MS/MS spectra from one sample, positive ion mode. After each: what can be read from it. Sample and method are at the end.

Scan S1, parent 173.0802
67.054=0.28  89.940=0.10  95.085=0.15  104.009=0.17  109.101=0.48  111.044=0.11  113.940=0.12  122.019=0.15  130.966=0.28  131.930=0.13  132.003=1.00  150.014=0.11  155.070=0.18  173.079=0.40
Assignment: Ion formula probably C8H13O4+. This spectrum alone may not be enough to confirm it. Much of the strong signal is not assigned to this ion. Eluted at 7.6 min.

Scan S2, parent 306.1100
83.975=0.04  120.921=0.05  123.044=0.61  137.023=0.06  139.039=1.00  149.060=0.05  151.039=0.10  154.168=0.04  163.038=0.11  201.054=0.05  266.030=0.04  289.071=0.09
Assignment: Formula candidates: C12H21NO6P+, score 0.71; C17H17NNaO3+, score 0.10. If right, neutral C12H20NO6P, [M+H]+. Under C12H21NO6P+: fragments: 201.054 C12H9O3+, 163.038 C9H7O3+, 151.039 C8H7O3+, 149.060 C9H9O2+, 139.039 C7H7O3+, 137.023 C7H5O3+, 123.044 C7H7O2+. Eluted at 7.6 min.

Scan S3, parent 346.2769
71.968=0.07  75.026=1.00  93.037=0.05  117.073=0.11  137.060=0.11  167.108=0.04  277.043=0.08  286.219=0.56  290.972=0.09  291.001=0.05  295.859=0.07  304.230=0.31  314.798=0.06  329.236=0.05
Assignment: Neutral losses: C3H6 to 304.230. Formula candidates: C19H40NO2S+, score 0.21. Eluted at 7.6 min.

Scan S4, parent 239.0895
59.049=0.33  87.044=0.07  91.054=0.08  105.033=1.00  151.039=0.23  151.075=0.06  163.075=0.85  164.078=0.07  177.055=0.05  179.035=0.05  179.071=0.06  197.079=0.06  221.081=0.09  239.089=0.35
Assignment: [M+Na]+ of C10H16O5; best candidate, uncertain: Lactone G (AA-DEG), O=C1CCCCC(=O)OCCOCCO1. Another ion of the same compound would help confirm this. Confidence 0.57. Eluted at 7.7 min.
Peaks:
59.049 = C3H7O+
87.044 = C4H7O2+
91.054 = C7H7+
105.033 = C7H5O+
151.039 = C8H7O3+ (loss of C2H9NaO2)
151.075 = C9H11O2+ (loss of CH5NaO3)
163.075 = C10H11O2+ (loss of H5NaO3)
197.079 = C8H14NaO4+ (loss of C2H2O)
239.089 = C10H16NaO5+ precursor

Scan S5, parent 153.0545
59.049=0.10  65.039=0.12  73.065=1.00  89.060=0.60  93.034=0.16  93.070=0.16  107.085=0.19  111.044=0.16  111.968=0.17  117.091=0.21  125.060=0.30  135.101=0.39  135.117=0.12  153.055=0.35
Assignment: Composition C8H9O3+; not identified further. Eluted at 7.7 min.

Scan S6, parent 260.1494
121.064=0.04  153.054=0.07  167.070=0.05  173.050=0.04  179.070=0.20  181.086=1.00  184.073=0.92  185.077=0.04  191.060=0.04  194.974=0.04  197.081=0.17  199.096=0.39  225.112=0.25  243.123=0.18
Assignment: Neutral losses: NH3 to 243.123, H2O + NH3 to 225.112. Eluted at 7.7 min.

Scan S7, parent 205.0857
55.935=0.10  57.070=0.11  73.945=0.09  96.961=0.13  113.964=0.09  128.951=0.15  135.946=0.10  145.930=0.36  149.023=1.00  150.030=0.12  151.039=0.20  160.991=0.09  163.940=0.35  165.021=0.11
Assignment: [M+H-H2O]+ of C12H14O4; best candidate, uncertain: Monobutyl phthalate, CCCCOC(=O)c1ccccc1C(=O)O. Confidence 0.58. Eluted at 7.7 min.
Peaks:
57.070 = C4H9+
149.023 = C8H5O3+ (loss of C4H8)
150.030 = C8H6O3+•
151.039 = C8H7O3+ (loss of C4H6)
Chance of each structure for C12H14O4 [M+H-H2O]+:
Monobutyl phthalate, CCCCOC(=O)c1ccccc1C(=O)O: 0.58
other: 0.42

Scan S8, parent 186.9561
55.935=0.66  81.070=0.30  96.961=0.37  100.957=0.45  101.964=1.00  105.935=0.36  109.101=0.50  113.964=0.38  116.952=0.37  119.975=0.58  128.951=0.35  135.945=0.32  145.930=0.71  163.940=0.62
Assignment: Reads as inorganic or metal-containing ion. Confidence 0.80. Eluted at 7.7 min.

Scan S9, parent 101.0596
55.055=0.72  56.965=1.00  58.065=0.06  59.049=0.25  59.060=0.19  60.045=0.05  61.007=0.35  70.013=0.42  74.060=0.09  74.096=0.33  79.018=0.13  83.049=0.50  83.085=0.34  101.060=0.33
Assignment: Composition C5H9O2+; not identified further. Possibly formed in the source. Eluted at 7.7 min.

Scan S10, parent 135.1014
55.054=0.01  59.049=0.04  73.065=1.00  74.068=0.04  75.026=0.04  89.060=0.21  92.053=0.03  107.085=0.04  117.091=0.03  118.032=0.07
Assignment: Likely 2-(2-Ethoxyethoxy)ethanol, CCOCCOCCO (C6H14O3, [M+H]+). Likely class: Organooxygen compounds. Confidence 0.80. Eluted at 7.7 min.
Peaks:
73.065 = C4H9O+ (*CCOCC)
89.060 = C4H9O2+ (loss of C2H6O)
Chance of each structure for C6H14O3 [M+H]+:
2-(2-Ethoxyethoxy)ethanol, CCOCCOCCO: 0.80
other: 0.20

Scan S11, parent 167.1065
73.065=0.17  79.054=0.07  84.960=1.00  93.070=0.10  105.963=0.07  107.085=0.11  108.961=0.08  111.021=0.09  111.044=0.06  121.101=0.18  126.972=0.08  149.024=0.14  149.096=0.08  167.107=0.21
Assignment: Likely formula C10H14O2 ([M+H]+, ion C10H15O2+). Much of the strong signal is not assigned to this ion. Eluted at 7.7 min.

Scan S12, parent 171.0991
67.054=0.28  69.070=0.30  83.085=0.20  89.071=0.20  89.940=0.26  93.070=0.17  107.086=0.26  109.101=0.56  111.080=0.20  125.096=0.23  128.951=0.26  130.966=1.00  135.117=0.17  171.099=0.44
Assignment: Unassigned. Eluted at 7.7 min.

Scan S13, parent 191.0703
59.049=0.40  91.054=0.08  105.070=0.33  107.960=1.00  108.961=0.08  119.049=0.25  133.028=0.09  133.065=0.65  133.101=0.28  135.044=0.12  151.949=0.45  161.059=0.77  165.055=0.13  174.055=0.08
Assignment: Composition C11H11O3+; not identified further. Confidence 1.00. Eluted at 7.8 min.
Peaks:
59.049 = C3H7O+
91.054 = C7H7+
105.070 = C8H9+ (loss of C3H2O3)
119.049 = C8H7O+ (loss of C3H4O2)
133.028 = C8H5O2+ (loss of C3H6O)
133.065 = C9H9O+ (loss of C2H2O2)
135.044 = C8H7O2+ (loss of C3H4O)
161.059 = C10H9O2+ (loss of CH2O)
165.055 = C9H9O3+ (loss of C2H2)

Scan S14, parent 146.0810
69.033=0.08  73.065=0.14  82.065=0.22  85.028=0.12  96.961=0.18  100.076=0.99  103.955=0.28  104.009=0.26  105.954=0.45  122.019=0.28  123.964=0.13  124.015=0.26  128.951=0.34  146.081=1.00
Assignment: Likely formula C6H11NO3 ([M+H]+, ion C6H12NO3+). Eluted at 7.8 min.

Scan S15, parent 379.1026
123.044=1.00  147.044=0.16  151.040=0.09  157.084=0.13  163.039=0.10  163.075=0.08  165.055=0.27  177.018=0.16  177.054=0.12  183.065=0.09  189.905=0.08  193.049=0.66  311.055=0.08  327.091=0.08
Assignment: Ion formula probably C18H19O9+. Confidence 0.56. Eluted at 7.8 min.
Peaks:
123.044 = C7H7O2+
147.044 = C9H7O2+
163.039 = C9H7O3+
163.075 = C10H11O2+
165.055 = C9H9O3+
177.018 = C9H5O4+
177.054 = C10H9O3+
183.065 = C9H11O4+
193.049 = C10H9O4+
311.055 = C17H11O6+ (loss of CH8O3)

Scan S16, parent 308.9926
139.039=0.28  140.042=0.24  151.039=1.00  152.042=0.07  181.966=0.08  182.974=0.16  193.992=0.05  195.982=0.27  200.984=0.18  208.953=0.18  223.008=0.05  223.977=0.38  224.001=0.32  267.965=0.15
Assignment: Reads as inorganic or metal-containing ion. Confidence 0.80. Eluted at 7.8 min.

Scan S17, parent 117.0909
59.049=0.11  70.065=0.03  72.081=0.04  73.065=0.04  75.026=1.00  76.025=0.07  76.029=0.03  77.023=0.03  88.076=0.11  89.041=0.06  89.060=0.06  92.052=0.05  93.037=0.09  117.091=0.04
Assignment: Ion formula probably C6H13O2+. Another ion of the same compound would help confirm this. Much of the strong signal is not assigned to this ion. Eluted at 7.8 min.

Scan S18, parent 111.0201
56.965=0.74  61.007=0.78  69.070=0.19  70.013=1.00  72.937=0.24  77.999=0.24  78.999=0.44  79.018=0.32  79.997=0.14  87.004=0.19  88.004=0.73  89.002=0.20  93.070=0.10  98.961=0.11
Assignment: No annotation. Eluted at 7.9 min.

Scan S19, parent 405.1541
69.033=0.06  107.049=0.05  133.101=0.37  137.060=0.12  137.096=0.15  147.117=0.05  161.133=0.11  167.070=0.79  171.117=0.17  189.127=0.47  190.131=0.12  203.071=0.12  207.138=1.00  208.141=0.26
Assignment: Ion formula probably C21H25O8+. Confidence 0.57. Eluted at 7.9 min.
Peaks:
69.033 = C4H5O+
107.049 = C7H7O+
133.101 = C10H13+
137.060 = C8H9O2+
137.096 = C9H13O+
147.117 = C11H15+
161.133 = C12H17+
167.070 = C9H11O3+
171.117 = C13H15+
189.127 = C13H17O+
203.071 = C12H11O3+
207.138 = C13H19O2+

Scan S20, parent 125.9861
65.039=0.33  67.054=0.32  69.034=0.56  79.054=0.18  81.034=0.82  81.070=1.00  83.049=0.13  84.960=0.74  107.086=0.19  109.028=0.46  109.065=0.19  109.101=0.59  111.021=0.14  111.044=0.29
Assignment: Not annotated. Eluted at 7.9 min.

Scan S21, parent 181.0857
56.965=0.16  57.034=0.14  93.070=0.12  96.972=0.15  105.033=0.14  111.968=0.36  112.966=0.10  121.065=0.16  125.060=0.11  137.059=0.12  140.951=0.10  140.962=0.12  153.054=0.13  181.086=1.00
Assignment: Composition C10H13O3+; not identified further. Confidence 0.93. Eluted at 7.9 min.
Peaks:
57.034 = C3H5O+
93.070 = C7H9+ (loss of C3H4O3)
105.033 = C7H5O+ (loss of C3H8O2)
121.065 = C8H9O+ (loss of C2H4O2)
125.060 = C7H9O2+ (loss of C3H4O)
137.059 = C8H9O2+ (loss of C2H4O)
153.054 = C8H9O3+ (loss of C2H4)
181.086 = C10H13O3+ precursor
Chance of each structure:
Guaifenesin, COc1ccccc1OCC(O)CO as [M+H-H2O]+: 0.07
Robillafuran, CC=C(C)c1ccc(C(=O)OC)o1 as [M+H]+: 0.04
Annularin B, CCCc1oc(=O)cc(OC)c1CO as [M+H-H2O]+: 0.04
other: 0.85

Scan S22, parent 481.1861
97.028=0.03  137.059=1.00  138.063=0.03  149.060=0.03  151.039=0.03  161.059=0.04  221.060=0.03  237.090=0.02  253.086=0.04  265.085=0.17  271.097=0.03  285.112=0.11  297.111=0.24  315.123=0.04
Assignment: Ion formula probably C27H29O8+. Confidence 0.86. Eluted at 7.9 min.
Peaks:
137.059 = C8H9O2+
265.085 = C17H13O3+
285.112 = C17H17O4+
297.111 = C18H17O4+

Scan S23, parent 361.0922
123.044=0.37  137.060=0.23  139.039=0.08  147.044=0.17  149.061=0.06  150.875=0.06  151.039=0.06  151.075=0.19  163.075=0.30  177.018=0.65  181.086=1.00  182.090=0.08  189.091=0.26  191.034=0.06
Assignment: Ion formula probably C18H17O8+. Confidence 0.59. Eluted at 7.9 min.
Peaks:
123.044 = C7H7O2+
137.060 = C8H9O2+
139.039 = C7H7O3+
147.044 = C9H7O2+
149.061 = C9H9O2+
151.039 = C8H7O3+
151.075 = C9H11O2+
163.075 = C10H11O2+
177.018 = C9H5O4+
181.086 = C10H13O3+
189.091 = C12H13O2+
191.034 = C10H7O4+

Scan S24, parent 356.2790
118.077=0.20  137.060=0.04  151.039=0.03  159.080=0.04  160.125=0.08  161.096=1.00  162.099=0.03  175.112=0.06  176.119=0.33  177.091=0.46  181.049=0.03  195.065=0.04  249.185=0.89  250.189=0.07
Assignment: [M+NH4]+ of C20H34O4; best candidate, uncertain: 1,4-bis(2-tert-butylperoxypropan-2-yl)benzene, CC(C)(C)OOC(C)(C)c1ccc(C(C)(C)OOC(C)(C)C)cc1. Confidence 0.57. Eluted at 7.9 min.
Peaks:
118.077 = C9H10+•
161.096 = C11H13O+
175.112 = C12H15O+
176.119 = C12H16O+•
177.091 = C11H13O2+
Chance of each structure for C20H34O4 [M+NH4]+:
1,4-bis(2-tert-butylperoxypropan-2-yl)benzene, CC(C)(C)OOC(C)(C)c1ccc(C(C)(C)OOC(C)(C)C)cc1: 0.57
other: 0.43

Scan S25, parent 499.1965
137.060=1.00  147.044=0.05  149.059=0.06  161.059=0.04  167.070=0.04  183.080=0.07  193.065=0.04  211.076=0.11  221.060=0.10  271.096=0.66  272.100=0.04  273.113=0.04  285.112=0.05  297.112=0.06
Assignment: Ion formula probably C27H31O9+. Another ion of the same compound would help confirm this. Confidence 0.78. Eluted at 7.9 min.
Peaks:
137.060 = C8H9O2+
147.044 = C9H7O2+
149.059 = C9H9O2+
161.059 = C10H9O2+
167.070 = C9H11O3+
183.080 = C13H11O+
211.076 = C14H11O2+
221.060 = C15H9O2+
271.096 = C16H15O4+
285.112 = C17H17O4+
297.112 = C18H17O4+

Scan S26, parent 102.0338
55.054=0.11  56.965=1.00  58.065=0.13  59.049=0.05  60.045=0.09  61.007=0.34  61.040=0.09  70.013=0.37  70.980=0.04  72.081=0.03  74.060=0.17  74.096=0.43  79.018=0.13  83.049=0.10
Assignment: No annotation. Eluted at 8.0 min.

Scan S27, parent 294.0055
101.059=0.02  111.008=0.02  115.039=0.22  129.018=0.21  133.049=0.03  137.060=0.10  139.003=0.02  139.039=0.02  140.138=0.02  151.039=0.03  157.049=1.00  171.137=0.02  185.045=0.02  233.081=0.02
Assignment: Formula candidates: C10H9NNaO6S+, score 0.10. Eluted at 8.0 min.

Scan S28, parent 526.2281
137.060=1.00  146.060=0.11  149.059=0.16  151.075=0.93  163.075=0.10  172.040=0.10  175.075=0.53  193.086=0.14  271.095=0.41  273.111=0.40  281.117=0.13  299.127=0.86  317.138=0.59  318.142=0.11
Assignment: [M+NH4]+ of C25H32O11; a weak lead is 4,7'-Epoxy-3'-methoxy-4',5,9,9'-lignanetetrol 9'-glucoside, COc1cc(C2Oc3c(O)cc(CCCO)cc3C2COC2OC(CO)C(O)C(O)C2O)ccc1O or something close to it. Likely class: 2-arylbenzofuran flavonoids. Confidence 0.52. Eluted at 8.0 min.
Peaks:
137.060 = C8H9O2+
149.059 = C9H9O2+
151.075 = C9H11O2+
163.075 = C10H11O2+
172.040 = C10H6NO2+
175.075 = C11H11O2+
193.086 = C11H13O3+
271.095 = C16H15O4+
273.111 = C16H17O4+
281.117 = C18H17O3+
299.127 = C18H19O4+
317.138 = C18H21O5+
Chance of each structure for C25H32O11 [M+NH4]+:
4,7'-Epoxy-3'-methoxy-4',5,9,9'-lignanetetrol 9'-glucoside, COc1cc(C2Oc3c(O)cc(CCCO)cc3C2COC2OC(CO)C(O)C(O)C2O)ccc1O: 0.28
Massonianoside D, COc1cc(C2Oc3c(O)cc(CCCO)cc3C2CO)ccc1OC1OC(CO)C(O)C(O)C1O: 0.04
other: 0.68

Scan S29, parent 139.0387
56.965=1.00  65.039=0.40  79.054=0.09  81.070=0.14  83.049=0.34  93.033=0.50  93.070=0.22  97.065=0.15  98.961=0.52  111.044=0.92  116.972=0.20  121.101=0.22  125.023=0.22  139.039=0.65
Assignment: Composition C7H7O3+; not identified further. Eluted at 8.0 min.

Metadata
The study covers: Bacteria, Fungi
Mass spectrometer: Q Exactive Plus
Preparation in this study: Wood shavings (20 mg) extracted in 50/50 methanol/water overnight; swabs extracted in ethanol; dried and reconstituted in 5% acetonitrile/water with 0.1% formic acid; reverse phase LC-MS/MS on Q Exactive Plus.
Study design: Thirty wood species were naturally inoculated, wetted and held at high humidity to study how wood extractive chemistry relates to microbial growth. Wood shavings and surface swab extracts were profiled by reverse phase LC-MS/MS.
Sample: material: wood shavings extract; method: reverse phase LC-MS/MS, Q Exactive Plus; extract: 50% methanol soak
Study: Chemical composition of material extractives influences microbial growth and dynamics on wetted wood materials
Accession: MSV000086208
